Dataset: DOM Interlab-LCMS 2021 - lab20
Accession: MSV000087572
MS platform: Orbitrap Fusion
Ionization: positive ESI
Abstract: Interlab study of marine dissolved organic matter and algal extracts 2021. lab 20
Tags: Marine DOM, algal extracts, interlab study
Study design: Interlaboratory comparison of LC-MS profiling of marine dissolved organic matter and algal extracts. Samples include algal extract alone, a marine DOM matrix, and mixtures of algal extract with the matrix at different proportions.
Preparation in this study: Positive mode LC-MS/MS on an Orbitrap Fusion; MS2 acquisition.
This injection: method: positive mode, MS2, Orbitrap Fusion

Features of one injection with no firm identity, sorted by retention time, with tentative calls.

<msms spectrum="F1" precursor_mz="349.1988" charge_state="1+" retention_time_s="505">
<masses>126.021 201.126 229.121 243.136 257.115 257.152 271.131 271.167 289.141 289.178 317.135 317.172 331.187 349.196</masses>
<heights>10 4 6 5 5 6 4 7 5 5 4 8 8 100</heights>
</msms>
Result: Ion C20H29O5+, likely [M+H]+ of C20H28O5; structure open.
Peak assignments: 349.196 = C20H29O5+ (precursor) | 331.187 = C20H27O4+ | 317.172 = C19H25O4+ | 289.178 = C18H25O3+ | 289.141 = C17H21O4+ | 271.167 = C18H23O2+ | 271.131 = C17H19O3+ | 257.152 = C17H21O2+ | 243.136 = C16H19O2+ | 229.121 = C15H17O2+ | 201.126 = C14H17O+

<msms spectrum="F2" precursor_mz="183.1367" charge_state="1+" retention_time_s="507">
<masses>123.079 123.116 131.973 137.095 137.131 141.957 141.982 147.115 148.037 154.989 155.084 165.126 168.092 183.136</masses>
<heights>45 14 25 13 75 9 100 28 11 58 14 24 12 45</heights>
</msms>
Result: Composition C11H19O2+; not identified further.

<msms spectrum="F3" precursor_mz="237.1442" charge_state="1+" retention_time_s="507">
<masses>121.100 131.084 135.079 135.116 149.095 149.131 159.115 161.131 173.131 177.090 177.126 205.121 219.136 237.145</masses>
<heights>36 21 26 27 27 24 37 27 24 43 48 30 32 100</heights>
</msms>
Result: Ion formula probably C12H22NaO3+.
Peak assignments: 237.145 = C12H22NaO3+ (precursor) | 177.126 = C12H17O+ | 161.131 = C12H17+ | 159.115 = C12H15+ | 149.131 = C11H17+ | 149.095 = C10H13O+ | 135.116 = C10H15+ | 135.079 = C9H11O+ | 131.084 = C10H11+ | 121.100 = C9H13+

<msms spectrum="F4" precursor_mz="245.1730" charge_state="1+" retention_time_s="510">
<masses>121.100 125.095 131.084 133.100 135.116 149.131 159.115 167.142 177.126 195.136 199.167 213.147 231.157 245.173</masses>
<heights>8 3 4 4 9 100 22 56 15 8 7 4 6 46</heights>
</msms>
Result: Tentatively 12-methoxy-12-oxododecanoic acid, COC(=O)CCCCCCCCCCC(=O)O or a related isomer (C13H24O4, [M+H]+).
Peak assignments: 245.173 = C13H25O4+ (precursor) | 231.157 = C12H23O4+ | 213.147 = C12H21O3+ | 199.167 = C12H23O2+ | 195.136 = C12H19O2+ | 177.126 = C12H17O+ | 167.142 = C11H19O+ | 159.115 = C12H15+ | 149.131 = C11H17+ | 135.116 = C10H15+ | 133.100 = C10H13+ | 121.100 = C9H13+
Candidates for C13H24O4 [M+H]+, with the chance of each: 12-methoxy-12-oxododecanoic acid, COC(=O)CCCCCCCCCCC(=O)O, p=0.29 | Brassylic acid, O=C(O)CCCCCCCCCCCC(=O)O, p=0.07 | not listed, p=0.64

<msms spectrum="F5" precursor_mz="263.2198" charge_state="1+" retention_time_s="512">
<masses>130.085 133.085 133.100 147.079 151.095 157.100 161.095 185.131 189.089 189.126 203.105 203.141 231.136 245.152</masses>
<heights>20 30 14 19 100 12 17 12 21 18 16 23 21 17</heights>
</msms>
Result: Ion formula probably C14H31O4+.

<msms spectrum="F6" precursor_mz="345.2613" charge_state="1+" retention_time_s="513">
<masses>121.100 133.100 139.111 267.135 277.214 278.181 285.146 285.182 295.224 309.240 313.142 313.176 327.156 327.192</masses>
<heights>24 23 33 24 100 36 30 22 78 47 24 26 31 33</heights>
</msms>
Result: Ion C19H37O5+, likely [M+H]+ of C19H36O5; structure open.
Peak assignments: 309.240 = C19H33O3+ | 295.224 = C18H31O3+ | 277.214 = C18H29O2+ | 139.111 = C9H15O+ | 133.100 = C10H13+ | 121.100 = C9H13+

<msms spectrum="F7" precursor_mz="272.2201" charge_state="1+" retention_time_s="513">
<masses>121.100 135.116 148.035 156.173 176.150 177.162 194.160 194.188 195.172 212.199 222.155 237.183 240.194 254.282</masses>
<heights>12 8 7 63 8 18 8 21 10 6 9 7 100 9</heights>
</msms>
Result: Ion formula probably C15H30NO3+. Another ion of the same compound would help confirm this.
Peak assignments: 240.194 = C14H26NO2+ | 237.183 = C15H25O2+ | 212.199 = C13H26NO+ | 195.172 = C13H23O+ | 194.188 = C13H24N+ | 177.162 = C13H21+ | 156.173 = C10H22N+ | 135.116 = C10H15+ | 121.100 = C9H13+

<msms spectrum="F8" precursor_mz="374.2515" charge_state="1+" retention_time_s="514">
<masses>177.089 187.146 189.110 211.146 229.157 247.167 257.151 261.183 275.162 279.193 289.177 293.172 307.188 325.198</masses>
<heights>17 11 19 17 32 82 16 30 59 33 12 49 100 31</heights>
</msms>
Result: Tentatively dimethyl 6,12-dioxoheptadecanedioate, COC(=O)CCCCC(=O)CCCCCC(=O)CCCCC(=O)OC or a related isomer (C19H32O6, [M+NH4]+).
Peak assignments: 325.198 = C18H29O5+ | 307.188 = C18H27O4+ | 293.172 = C17H25O4+ | 289.177 = C18H25O3+ | 279.193 = C17H27O3+ | 275.162 = C17H23O3+ | 261.183 = C17H25O2+ | 257.151 = C17H21O2+ | 247.167 = C16H23O2+ | 229.157 = C16H21O+ | 211.146 = C16H19+ | 189.110 = C9H17O4+ | 187.146 = C14H19+ | 177.089 = C11H13O2+

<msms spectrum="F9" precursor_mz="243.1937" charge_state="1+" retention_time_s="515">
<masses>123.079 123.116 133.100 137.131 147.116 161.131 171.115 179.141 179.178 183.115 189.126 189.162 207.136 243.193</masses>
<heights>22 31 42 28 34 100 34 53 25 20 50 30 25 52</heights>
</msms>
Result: Ion C14H27O3+, likely [M+H]+ of C14H26O3; structure open.
Peak assignments: 243.193 = C14H27O3+ (precursor) | 189.162 = C14H21+ | 179.178 = C13H23+ | 179.141 = C12H19O+ | 161.131 = C12H17+ | 147.116 = C11H15+ | 137.131 = C10H17+ | 133.100 = C10H13+ | 123.116 = C9H15+ | 123.079 = C8H11O+

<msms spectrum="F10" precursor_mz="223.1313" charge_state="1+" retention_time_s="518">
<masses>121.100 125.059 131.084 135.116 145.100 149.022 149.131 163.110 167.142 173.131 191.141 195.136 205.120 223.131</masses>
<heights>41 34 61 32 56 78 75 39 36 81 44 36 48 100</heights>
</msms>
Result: Composition C13H19O3+; not identified further. Possibly formed in the source.
Peak assignments: 223.131 = C13H19O3+ (precursor) | 205.120 = C13H17O2+ | 195.136 = C12H19O2+ | 167.142 = C11H19O+ | 163.110 = C11H15O+ | 149.131 = C11H17+ | 145.100 = C11H13+ | 135.116 = C10H15+ | 131.084 = C10H11+ | 125.059 = C7H9O2+ | 121.100 = C9H13+

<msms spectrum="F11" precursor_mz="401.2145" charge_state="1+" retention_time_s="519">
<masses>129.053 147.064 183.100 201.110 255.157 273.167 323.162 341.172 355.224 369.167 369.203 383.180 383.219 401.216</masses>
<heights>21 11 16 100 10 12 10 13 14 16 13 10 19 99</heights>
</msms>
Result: Possibly a dimer of the ion at 201.110. Fragments with one fitting formula: 147.064 C6H11O4+, 129.053 C6H9O3+. Candidate ion formulas, none certain: C20H33O8+ (42% of fragment height). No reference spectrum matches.

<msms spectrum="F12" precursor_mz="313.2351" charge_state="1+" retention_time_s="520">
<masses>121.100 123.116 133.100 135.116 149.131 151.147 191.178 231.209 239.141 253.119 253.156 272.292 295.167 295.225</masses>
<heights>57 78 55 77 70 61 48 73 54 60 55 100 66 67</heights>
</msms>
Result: Composition C18H33O4+; not identified further.
Peak assignments: 295.225 = C18H31O3+ | 231.209 = C17H27+ | 191.178 = C14H23+ | 151.147 = C11H19+ | 149.131 = C11H17+ | 135.116 = C10H15+ | 133.100 = C10H13+ | 123.116 = C9H15+ | 121.100 = C9H13+

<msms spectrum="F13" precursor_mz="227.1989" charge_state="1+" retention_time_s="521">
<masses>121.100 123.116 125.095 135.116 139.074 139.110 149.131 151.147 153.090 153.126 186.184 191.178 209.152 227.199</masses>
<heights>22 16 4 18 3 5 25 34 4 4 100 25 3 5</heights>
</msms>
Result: Ion C14H27O2+, likely [M+H]+ of C14H26O2; structure open.
Peak assignments: 227.199 = C14H27O2+ (precursor) | 191.178 = C14H23+ | 151.147 = C11H19+ | 149.131 = C11H17+ | 139.110 = C9H15O+ | 123.116 = C9H15+ | 121.100 = C9H13+

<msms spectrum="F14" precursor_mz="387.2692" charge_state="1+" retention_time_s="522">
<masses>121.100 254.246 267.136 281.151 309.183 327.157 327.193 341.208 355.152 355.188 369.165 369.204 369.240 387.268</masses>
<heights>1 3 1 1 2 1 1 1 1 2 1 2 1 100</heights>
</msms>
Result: Fragments with one fitting formula: 121.100 C9H13+. Formula: undetermined. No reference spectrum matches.

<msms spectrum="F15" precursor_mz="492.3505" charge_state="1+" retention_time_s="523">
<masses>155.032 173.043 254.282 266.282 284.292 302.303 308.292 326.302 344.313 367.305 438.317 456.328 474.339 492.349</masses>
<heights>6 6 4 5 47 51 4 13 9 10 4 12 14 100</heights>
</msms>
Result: Mass differences fit H2O to 474.339, 2 H2O to 456.328. Candidate ion formulas, none certain: C25H50NO8+ (95% of fragment height). The first would be C25H49NO8 as [M+H]+. If C25H50NO8+: assigned ions: 474.339 C25H48NO7+, 456.328 C25H46NO6+, 438.317 C25H44NO5+, 344.313 C20H42NO3+, 326.302 C20H40NO2+, 308.292 C20H38NO+, 302.303 C18H40NO2+, 284.292 C18H38NO+, 266.282 C18H36N+, 254.282 C17H36N+, 173.043 C7H9O5+, 155.032 C7H7O4+. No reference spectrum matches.
